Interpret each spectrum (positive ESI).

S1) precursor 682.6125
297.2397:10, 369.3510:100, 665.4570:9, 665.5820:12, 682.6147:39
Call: Mass differences fit NH3 to 665.5820. Best ion formula, uncertain: C45H80NO3+. This scan alone may not settle the call. tR 580 s.

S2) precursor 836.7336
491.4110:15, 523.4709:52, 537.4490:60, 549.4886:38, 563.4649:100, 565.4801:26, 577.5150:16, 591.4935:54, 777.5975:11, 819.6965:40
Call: Peaks explained: 577.5150 C37H69O4+, 565.4801 C35H65O5+, 563.4649 C35H63O5+, 549.4886 C35H65O4+, 537.4490 C33H61O5+, 523.4709 C33H63O4+. C51H98NO7+; most likely C51H94O7 as [M+NH4]+. No structure assigned. Likely class: Glycerolipids. tR 554 s.

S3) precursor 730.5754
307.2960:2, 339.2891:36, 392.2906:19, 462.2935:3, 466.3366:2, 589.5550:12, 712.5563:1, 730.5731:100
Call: Mass differences fit C2H8NO4P to 589.5550. Fragments: 589.5550 C39H73O3+, 392.2906 C20H43NO4P+, 339.2891 C21H39O3+. Tentatively the lipid PE O-36:2 (C41H80NO7P, [M+H]+). tR 468 s.

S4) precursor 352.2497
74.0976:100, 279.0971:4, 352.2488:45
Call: Ion formula C20H34NO4+; adduct and structure open. This scan alone may not settle the call. tR 578 s.

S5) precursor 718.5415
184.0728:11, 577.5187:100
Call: Mass differences fit C2H8NO4P to 577.5187. Peaks explained: 577.5187 C37H69O4+, 184.0728 C5H15NO4P+. Best ion formula, uncertain: C39H77NO8P+. Likely class: Glycerophospholipids. tR 416 s.

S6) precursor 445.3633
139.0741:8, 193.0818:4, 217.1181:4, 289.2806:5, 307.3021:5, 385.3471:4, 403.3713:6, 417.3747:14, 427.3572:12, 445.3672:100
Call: No confident formula. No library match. tR 399 s.

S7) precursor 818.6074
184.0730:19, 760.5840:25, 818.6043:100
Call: Best ion formula, uncertain: C48H85NO7P+. This scan alone may not settle the call. tR 405 s.

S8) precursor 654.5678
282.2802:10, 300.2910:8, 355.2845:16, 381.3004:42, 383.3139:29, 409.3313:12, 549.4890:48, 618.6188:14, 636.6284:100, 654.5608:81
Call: Fragments: 549.4890 C35H65O4+, 383.3139 C23H43O4+, 381.3004 C23H41O4+, 355.2845 C21H39O4+. Best ion formula, uncertain: C39H76NO6+. Likely class: Glycerolipids. tR 508 s.

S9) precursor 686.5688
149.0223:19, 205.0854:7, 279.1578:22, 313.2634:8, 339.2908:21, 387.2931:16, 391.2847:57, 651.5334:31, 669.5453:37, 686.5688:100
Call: Main product ions: 669.5453 C43H73O5+, 651.5334 C43H71O4+, 391.2847 C24H39O4+, 279.1578 C16H23O4+, 205.0854 C12H13O3+, 149.0223 C8H5O3+. Best ion formula, uncertain: C43H76NO5+. tR 466 s.

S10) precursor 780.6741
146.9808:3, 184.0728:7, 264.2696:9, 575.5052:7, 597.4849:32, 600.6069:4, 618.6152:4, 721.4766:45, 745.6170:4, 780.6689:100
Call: Fragments: 618.6152 C41H80NO2+, 600.6069 C41H78NO+, 575.5052 C37H67O4+, 264.2696 C18H34N+. Best ion formula, uncertain: C47H90NO7+. tR 493 s.

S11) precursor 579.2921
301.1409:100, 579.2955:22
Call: Best ion formula, uncertain: C32H44NaO8+. tR 487 s.

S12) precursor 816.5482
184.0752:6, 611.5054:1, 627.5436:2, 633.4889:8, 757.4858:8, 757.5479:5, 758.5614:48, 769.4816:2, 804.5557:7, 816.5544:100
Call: Best ion formula, uncertain: C45H80NNaO8P+. This scan alone may not settle the call. tR 365 s.

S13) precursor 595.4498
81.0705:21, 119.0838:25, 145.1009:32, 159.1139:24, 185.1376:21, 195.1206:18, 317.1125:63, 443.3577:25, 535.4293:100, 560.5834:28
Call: Mass differences fit C2H4O2 to 535.4293. Small ions: 145.1009 C11H13+, 81.0705 C6H9+. No confident formula. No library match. tR 580 s.

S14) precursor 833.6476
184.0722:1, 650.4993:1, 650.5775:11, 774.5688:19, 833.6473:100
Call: Mass differences fit C3H9N to 774.5688. Ion formula C47H91N2NaO6P+; adduct and structure open. tR 463 s.

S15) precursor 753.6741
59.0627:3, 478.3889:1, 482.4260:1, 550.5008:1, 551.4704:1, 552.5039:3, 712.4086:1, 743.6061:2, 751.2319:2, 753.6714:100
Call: Ion formula C45H89N2O6+; adduct and structure open. Another ion of the same compound would help confirm this. tR 571 s.

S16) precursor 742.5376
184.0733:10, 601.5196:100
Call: Mass differences fit C2H8NO4P to 601.5196. Main product ions: 601.5196 C39H69O4+, 184.0733 C5H15NO4P+. Best ion formula, uncertain: C41H77NO8P+. tR 397 s.

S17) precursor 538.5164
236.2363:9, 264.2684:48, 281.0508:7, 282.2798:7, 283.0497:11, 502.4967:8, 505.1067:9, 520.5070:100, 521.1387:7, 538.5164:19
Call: Fragment formulas: 520.5070 C34H66NO2+, 264.2684 C18H34N+, 236.2363 C16H30N+. Tentatively the lipid Cer 34:1;O2 (C34H67NO3, [M+H]+). tR 414 s.

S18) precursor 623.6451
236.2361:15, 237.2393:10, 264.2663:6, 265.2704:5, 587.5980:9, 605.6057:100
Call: Best ion formula, uncertain: C40H83N2O2+. Another ion of the same compound would help confirm this. tR 513 s.

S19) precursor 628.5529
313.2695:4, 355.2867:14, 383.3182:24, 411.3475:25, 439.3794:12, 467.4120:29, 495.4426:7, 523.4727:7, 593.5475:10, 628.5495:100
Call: Ion formula C37H74NO6+; adduct and structure open. This scan alone may not settle the call. tR 498 s.

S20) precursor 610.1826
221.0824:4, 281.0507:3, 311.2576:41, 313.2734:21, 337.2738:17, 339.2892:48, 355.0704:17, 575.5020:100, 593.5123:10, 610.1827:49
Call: Reads as siloxane background ion. tR 454 s.

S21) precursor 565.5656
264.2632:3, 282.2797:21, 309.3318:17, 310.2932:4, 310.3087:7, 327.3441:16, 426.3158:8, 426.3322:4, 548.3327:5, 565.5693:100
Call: Ion formula C36H73N2O2+; adduct and structure open. This scan alone may not settle the call. tR 467 s.

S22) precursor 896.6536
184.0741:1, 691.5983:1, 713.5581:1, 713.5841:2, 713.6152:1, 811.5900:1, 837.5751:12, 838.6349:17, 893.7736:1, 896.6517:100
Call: Mass differences fit C3H9N to 837.5751. Ion formula C52H92NNaO7P+; adduct and structure open. tR 463 s.

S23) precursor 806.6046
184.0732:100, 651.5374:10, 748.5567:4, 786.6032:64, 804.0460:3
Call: Best ion formula, uncertain: C47H85NO7P+. tR 417 s.

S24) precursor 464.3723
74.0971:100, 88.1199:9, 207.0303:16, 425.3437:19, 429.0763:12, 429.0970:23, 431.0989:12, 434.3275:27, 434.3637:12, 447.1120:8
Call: Small ions: 74.0971 C4H12N+. Tentative formulas, best first: C28H50NO4+ 0.23. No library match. tR 514 s.

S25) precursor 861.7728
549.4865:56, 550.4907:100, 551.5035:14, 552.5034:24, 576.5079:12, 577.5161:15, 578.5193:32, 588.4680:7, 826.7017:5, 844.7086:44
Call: Best ion formula, uncertain: C54H102NO6+. The selected precursor is its M+1 isotope peak. tR 584 s.

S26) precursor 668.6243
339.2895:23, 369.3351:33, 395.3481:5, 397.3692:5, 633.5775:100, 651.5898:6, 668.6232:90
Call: No confident formula. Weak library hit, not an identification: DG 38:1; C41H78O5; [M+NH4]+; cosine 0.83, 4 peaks. tR 537 s.

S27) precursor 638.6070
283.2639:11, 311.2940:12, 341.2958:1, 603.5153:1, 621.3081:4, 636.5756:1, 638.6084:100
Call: Fragments: 311.2940 C20H39O2+, 283.2639 C18H35O2+. Best ion formula, uncertain: C40H80NO4+. tR 457 s.

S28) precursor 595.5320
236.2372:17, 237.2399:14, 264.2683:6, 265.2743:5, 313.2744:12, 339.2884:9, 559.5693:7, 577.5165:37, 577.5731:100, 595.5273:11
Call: Assigned ions: 577.5165 C37H69O4+, 313.2744 C19H37O3+. Best ion formula, uncertain: C37H71O5+. Some main peaks are unassigned, so the spectrum may be mixed. tR 482 s.

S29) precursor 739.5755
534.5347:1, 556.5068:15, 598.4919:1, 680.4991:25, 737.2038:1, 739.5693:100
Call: Mass differences fit C3H9N to 680.4991. C40H81N2NaO6P+; most likely C40H81N2O6P as [M+Na]+. No structure assigned. tR 376 s.

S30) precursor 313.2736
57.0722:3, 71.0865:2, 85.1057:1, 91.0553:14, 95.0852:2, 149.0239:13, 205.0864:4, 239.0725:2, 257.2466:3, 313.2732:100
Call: Ion formula C19H37O3+; adduct and structure open. Possibly formed in the source. tR 480 s.

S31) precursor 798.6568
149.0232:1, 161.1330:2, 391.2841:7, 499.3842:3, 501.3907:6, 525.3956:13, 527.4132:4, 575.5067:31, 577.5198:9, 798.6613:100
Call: Fragments: 577.5198 C37H69O4+, 525.3956 C34H53O4+. Best ion formula, uncertain: C50H88NO6+. tR 565 s.

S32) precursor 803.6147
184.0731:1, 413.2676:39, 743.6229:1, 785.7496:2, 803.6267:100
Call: Best ion formula, uncertain: C50H84NaO6+. tR 566 s.

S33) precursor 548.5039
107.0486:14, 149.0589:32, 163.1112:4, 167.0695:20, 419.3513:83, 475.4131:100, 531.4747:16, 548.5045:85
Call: Mass differences fit NH3 to 531.4747. Assigned ions: 475.4131 C31H55O3+, 419.3513 C27H47O3+, 167.0695 C9H11O3+, 149.0589 C9H9O2+. [M+NH4]+ of C35H62O3; probably Irganox 1076, CCCCCCCCCCCCCCCCCCOC(=O)CCc1cc(C(C)(C)C)c(O)c(C(C)(C)C)c1 or a near isomer. Likely class: Fatty Acyls. tR 492 s.
Structure candidates for C35H62O3 [M+NH4]+, most likely first: Irganox 1076, CCCCCCCCCCCCCCCCCCOC(=O)CCc1cc(C(C)(C)C)c(O)c(C(C)(C)C)c1: 0.77; octadecyl 3-(2,3-ditert-butyl-4-hydroxyphenyl)propanoate, CCCCCCCCCCCCCCCCCCOC(=O)CCc1ccc(O)c(C(C)(C)C)c1C(C)(C)C: 0.03; other: 0.20

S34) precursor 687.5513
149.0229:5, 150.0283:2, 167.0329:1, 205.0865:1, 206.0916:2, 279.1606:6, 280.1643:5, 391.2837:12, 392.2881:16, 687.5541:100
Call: Best ion formula, uncertain: C41H76NaO6+. tR 536 s.

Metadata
Method: positive mode QTOF
Run type: pooled QC
Dataset: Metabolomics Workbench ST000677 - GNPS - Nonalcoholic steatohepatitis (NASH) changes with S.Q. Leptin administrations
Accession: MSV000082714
